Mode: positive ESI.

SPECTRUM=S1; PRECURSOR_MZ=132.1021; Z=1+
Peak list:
* m_z: 86.0966; rel: 100; ion: C5H12N+ (loss of CH2O2)
* m_z: 69.0700; rel: 7; ion: C5H9+ (loss of CH5NO2)
ID: Ion C6H14NO2+, likely [M+H]+ of C6H13NO2; structure open. Class: Carboxylic acids and derivatives. tR 409 s. Energy setting: 57.
Candidates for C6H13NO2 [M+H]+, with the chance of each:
- Leucine, CC(C)CC(N)C(=O)O 0.32
- Isoleucine, CCC(C)C(N)C(=O)O 0.09
- Norleucine, CCCCC(N)C(=O)O 0.03
- not listed 0.56

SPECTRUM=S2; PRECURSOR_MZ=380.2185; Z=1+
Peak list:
* m_z: 136.0760; rel: 100; ion: C8H10NO+
* m_z: 91.0545; rel: 58; ion: C7H7+
* m_z: 72.0810; rel: 55; ion: C4H10N+
* m_z: 235.1443; rel: 48; ion: C13H19N2O2+ (loss of C6H11NO3)
* m_z: 263.1401; rel: 28; ion: C14H19N2O3+ (loss of C5H11NO2)
* m_z: 55.0546; rel: 17; ion: C4H7+
* m_z: 281.1493; rel: 17; ion: C14H21N2O4+ (loss of C5H9NO)
* m_z: 119.0492; rel: 11; ion: C8H7O+
* m_z: 241.2766; rel: 5
ID: [M+H]+ of C19H29N3O5; a weak lead is Tyr-Val-Val, CC(C)C(NC(=O)C(NC(=O)C(N)Cc1ccc(O)cc1)C(C)C)C(=O)O or something close to it. tR 410 s. Energy setting: 57.
Candidates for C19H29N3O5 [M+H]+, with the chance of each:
- Val-tyr-val, CC(C)C(N)C(=O)NC(Cc1ccc(O)cc1)C(=O)NC(C(=O)O)C(C)C 0.23
- Tyr-Val-Val, CC(C)C(NC(=O)C(NC(=O)C(N)Cc1ccc(O)cc1)C(C)C)C(=O)O 0.07
- not listed 0.70

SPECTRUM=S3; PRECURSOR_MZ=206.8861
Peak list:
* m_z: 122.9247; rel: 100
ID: Reads as inorganic or metal-containing ion. tR 411 s. Energy setting: 57.

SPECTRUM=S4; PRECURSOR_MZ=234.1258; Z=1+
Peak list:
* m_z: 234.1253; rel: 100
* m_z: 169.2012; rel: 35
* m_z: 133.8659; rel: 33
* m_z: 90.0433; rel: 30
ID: Composition C12H21KNO+; not identified further. Another ion of the same compound would help confirm this. tR 413 s. Energy setting: 57.

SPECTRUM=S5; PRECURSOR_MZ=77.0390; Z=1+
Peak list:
* m_z: 51.0233; rel: 100; ion: C4H3+ (loss of C2H2)
* m_z: 77.0387; rel: 38; ion: C6H5+ precursor
* m_z: 50.0154; rel: 29; ion: C4H2+•
* m_z: 53.0389; rel: 29
ID: Composition C6H5+; not identified further. May be an in-source fragment. tR 414 s. Energy setting: 57.

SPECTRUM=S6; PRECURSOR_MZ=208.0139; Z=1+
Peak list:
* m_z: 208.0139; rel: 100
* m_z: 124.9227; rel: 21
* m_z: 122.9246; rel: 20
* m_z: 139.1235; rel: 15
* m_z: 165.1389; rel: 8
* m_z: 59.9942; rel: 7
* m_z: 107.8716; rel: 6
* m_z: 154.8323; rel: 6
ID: Reads as inorganic or metal-containing ion. This scan alone may not settle the call. tR 416 s. Energy setting: 57.

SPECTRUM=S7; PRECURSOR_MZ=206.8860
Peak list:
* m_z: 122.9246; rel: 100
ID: Reads as inorganic or metal-containing ion. This scan alone may not settle the call. tR 418 s. Energy setting: 57.

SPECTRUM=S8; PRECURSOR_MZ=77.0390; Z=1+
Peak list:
* m_z: 51.0233; rel: 100; ion: C4H3+ (loss of C2H2)
* m_z: 77.0387; rel: 33; ion: C6H5+ precursor
* m_z: 50.0154; rel: 26; ion: C4H2+•
* m_z: 53.0389; rel: 23
ID: Composition C6H5+; not identified further. May be an in-source fragment. tR 419 s. Energy setting: 57.

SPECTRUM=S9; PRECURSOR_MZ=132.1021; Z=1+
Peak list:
* m_z: 86.0966; rel: 100; ion: C5H12N+ (loss of CH2O2)
ID: Ion C6H14NO2+, likely [M+H]+ of C6H13NO2; structure open. Class: Carboxylic acids and derivatives. tR 424 s. Energy setting: 57.
Candidates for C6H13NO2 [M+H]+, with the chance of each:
- Isoleucine, CCC(C)C(N)C(=O)O 0.27
- Leucine, CC(C)CC(N)C(=O)O 0.05
- not listed 0.68

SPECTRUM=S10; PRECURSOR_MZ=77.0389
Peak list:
* m_z: 51.0233; rel: 100; ion: C4H3+ (loss of C2H2)
* m_z: 77.0387; rel: 33; ion: C6H5+ precursor
* m_z: 50.0155; rel: 27; ion: C4H2+•
* m_z: 53.0389; rel: 26
ID: Composition C6H5+; not identified further. May be an in-source fragment. tR 424 s. Energy setting: 57.

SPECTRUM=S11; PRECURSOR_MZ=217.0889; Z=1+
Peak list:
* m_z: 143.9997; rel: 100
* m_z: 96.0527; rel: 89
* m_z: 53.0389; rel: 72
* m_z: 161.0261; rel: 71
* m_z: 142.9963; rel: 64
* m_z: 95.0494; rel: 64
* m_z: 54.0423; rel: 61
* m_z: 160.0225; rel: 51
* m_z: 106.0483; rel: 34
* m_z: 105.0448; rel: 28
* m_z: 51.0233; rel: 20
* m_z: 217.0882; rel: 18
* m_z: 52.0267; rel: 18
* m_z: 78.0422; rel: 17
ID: Reads as magnesium adduct ion (MgC4H16N3O4Na+). tR 426 s. Energy setting: 57.

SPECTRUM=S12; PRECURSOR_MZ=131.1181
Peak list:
* m_z: 86.0966; rel: 100; ion: C5H12N+ (loss of CH3NO)
* m_z: 69.0701; rel: 17; ion: C5H9+ (loss of CH6N2O)
ID: Likely isoleucinamide, CCC(C)C(N)C(N)=O or a close isomer (C6H14N2O, [M+H]+). Class: Carboxylic acids and derivatives. tR 427 s. Energy setting: 57.
Candidates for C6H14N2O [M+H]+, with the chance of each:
- isoleucinamide, CCC(C)C(N)C(N)=O 0.75
- not listed 0.25

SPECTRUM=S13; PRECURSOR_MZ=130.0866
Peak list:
* m_z: 84.0809; rel: 100; ion: C5H10N+ (loss of CH2O2)
* m_z: 130.0862; rel: 13; ion: C6H12NO2+ precursor
* m_z: 84.0444; rel: 11; ion: C4H6NO+ (loss of C2H6O)
* m_z: 56.0497; rel: 5; ion: C3H6N+ (loss of C3H6O2)
* m_z: 70.0650; rel: 4; ion: C4H8N+ (loss of C2H4O2)
ID: Tentatively Pipecolic acid, O=C(O)C1CCCCN1 (C6H11NO2, [M+H]+). Class: Carboxylic acids and derivatives. tR 428 s. Energy setting: 57.
Candidates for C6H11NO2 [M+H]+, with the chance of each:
- Pipecolic acid, O=C(O)C1CCCCN1 0.69
- not listed 0.31

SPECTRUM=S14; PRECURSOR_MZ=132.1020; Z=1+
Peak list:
* m_z: 86.0965; rel: 100; ion: C5H12N+ (loss of CH2O2)
* m_z: 69.0701; rel: 16; ion: C5H9+ (loss of CH5NO2)
ID: [M+H]+ of C6H13NO2; a weak lead is Isoleucine, CCC(C)C(N)C(=O)O or something close to it. Class: Carboxylic acids and derivatives. tR 428 s. Energy setting: 57.
Candidates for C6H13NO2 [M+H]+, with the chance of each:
- Isoleucine, CCC(C)C(N)C(=O)O 0.53
- Leucine, CC(C)CC(N)C(=O)O 0.09
- Norleucine, CCCCC(N)C(=O)O 0.03
- not listed 0.35

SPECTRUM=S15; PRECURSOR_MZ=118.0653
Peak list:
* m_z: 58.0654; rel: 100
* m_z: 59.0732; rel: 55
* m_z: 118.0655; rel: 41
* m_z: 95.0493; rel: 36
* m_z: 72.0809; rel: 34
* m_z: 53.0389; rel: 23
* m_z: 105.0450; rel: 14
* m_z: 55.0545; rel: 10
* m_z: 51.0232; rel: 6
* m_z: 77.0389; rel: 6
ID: Composition C8H8N+; not identified further. The spectrum may be mixed. tR 430 s. Energy setting: 57.

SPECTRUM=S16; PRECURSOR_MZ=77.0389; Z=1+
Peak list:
* m_z: 51.0232; rel: 100; ion: C4H3+ (loss of C2H2)
* m_z: 77.0387; rel: 32; ion: C6H5+ precursor
* m_z: 53.0389; rel: 27
* m_z: 50.0154; rel: 25; ion: C4H2+•
ID: Composition C6H5+; not identified further. May be an in-source fragment. tR 431 s. Energy setting: 57.

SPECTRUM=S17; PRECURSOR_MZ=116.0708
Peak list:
* m_z: 70.0653; rel: 100; ion: C4H8N+ (loss of CH2O2)
* m_z: 116.0708; rel: 12; ion: C5H10NO2+ precursor
ID: Ion C5H10NO2+, likely [M+H]+ of C5H9NO2; structure open. Class: Carboxylic acids and derivatives. tR 432 s. Energy setting: 57.
Candidates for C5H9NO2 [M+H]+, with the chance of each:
- Proline, O=C(O)C1CCCN1 0.32
- not listed 0.68

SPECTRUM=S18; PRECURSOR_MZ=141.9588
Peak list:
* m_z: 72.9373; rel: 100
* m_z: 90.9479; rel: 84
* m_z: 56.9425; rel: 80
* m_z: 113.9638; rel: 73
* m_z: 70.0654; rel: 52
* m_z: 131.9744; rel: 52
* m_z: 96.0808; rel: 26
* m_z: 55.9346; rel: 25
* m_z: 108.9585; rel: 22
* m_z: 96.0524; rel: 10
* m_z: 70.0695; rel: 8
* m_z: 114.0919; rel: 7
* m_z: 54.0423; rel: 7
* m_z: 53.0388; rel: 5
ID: Reads as inorganic or metal-containing ion. tR 433 s. Energy setting: 57.

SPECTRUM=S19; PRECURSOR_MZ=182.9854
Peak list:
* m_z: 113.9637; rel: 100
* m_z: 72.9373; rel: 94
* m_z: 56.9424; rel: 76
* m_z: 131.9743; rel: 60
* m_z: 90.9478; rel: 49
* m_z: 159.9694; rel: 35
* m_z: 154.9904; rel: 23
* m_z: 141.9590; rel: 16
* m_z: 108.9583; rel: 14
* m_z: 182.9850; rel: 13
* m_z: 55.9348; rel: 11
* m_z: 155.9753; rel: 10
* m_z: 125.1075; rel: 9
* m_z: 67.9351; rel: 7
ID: Reads as inorganic or metal-containing ion. tR 434 s. Energy setting: 57.

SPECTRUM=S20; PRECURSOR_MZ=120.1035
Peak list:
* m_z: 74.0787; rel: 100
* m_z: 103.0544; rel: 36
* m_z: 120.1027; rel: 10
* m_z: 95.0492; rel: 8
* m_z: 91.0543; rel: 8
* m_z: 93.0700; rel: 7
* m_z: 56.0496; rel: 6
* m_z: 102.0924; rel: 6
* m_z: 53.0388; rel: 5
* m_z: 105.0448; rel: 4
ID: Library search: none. No confident formula. The spectrum may be mixed. tR 435 s. Energy setting: 57.

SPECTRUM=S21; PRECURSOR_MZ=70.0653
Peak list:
* m_z: 70.0653; rel: 100; ion: C4H8N+ precursor
* m_z: 68.0496; rel: 2
* m_z: 53.0389; rel: 1; ion: C4H5+ (loss of NH3)
* m_z: 54.0341; rel: 1; ion: C3H4N+ (loss of CH4)
ID: Ion C4H8N+, likely [M+H]+ of C4H7N; structure open. tR 435 s. Energy setting: 57.
Candidates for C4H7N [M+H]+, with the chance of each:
- 1-Pyrroline, C1=NCCC1 0.19
- but-3-en-2-imine, C=CC(C)=N 0.07
- 2-methylcyclopropan-1-imine, CC1CC1=N 0.04
- not listed 0.70

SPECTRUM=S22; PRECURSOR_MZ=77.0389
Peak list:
* m_z: 51.0233; rel: 100; ion: C4H3+ (loss of C2H2)
* m_z: 77.0387; rel: 31; ion: C6H5+ precursor
* m_z: 53.0389; rel: 26
* m_z: 50.0155; rel: 26; ion: C4H2+•
ID: Composition C6H5+; not identified further. May be an in-source fragment. tR 436 s. Energy setting: 57.

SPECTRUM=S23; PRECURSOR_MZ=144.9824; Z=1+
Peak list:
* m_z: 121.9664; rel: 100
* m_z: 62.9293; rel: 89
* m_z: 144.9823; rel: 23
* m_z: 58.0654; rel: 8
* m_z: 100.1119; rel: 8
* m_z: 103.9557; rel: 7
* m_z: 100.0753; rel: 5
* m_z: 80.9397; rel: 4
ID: Reads as inorganic or metal-containing ion. This scan alone may not settle the call. tR 438 s. Energy setting: 57.

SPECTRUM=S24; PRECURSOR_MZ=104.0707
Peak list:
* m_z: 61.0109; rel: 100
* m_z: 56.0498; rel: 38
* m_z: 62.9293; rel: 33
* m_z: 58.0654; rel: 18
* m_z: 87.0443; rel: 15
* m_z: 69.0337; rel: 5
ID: Composition C4H10NO2+; not identified further. This scan alone may not settle the call. Much of the strong signal is not assigned to this ion. The spectrum may be mixed. tR 443 s. Energy setting: 57.

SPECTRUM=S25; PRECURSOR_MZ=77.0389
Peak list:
* m_z: 51.0233; rel: 100; ion: C4H3+ (loss of C2H2)
* m_z: 77.0387; rel: 34; ion: C6H5+ precursor
* m_z: 53.0389; rel: 25
* m_z: 50.0155; rel: 24; ion: C4H2+•
ID: Composition C6H5+; not identified further. May be an in-source fragment. tR 445 s. Energy setting: 57.

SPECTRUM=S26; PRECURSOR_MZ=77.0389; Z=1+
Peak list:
* m_z: 51.0233; rel: 100; ion: C4H3+ (loss of C2H2)
* m_z: 77.0387; rel: 33; ion: C6H5+ precursor
* m_z: 53.0389; rel: 26
* m_z: 50.0154; rel: 24; ion: C4H2+•
ID: Composition C6H5+; not identified further. May be an in-source fragment. tR 450 s. Energy setting: 57.

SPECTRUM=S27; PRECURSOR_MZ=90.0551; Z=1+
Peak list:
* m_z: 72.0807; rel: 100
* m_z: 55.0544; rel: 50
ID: Best ion formula, uncertain: C3H8NO2+. Much of the strong signal is not assigned to this ion. tR 452 s. Energy setting: 57.

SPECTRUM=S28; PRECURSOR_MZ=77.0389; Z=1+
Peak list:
* m_z: 51.0233; rel: 100; ion: C4H3+ (loss of C2H2)
* m_z: 77.0387; rel: 33; ion: C6H5+ precursor
* m_z: 50.0154; rel: 27; ion: C4H2+•
* m_z: 53.0389; rel: 27
ID: Composition C6H5+; not identified further. May be an in-source fragment. tR 455 s. Energy setting: 57.

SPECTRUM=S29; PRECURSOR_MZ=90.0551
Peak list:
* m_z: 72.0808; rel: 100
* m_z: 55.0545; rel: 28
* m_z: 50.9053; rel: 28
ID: Best ion formula, uncertain: C3H8NO2+. Much of the strong signal is not assigned to this ion. tR 456 s. Energy setting: 57.

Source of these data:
Species named by the depositors: Eggerthella lenta
Mass spectrometer: Thermo Q Exactive HF hybrid Orbitrap
This injection: sample: HR_c_TP4i_2; time: 56; chromatography: HILIC; ACQUITY UPLC BEH Amide (150 x 2.1mm,1.7um); strain: c; arg group: HR
Title: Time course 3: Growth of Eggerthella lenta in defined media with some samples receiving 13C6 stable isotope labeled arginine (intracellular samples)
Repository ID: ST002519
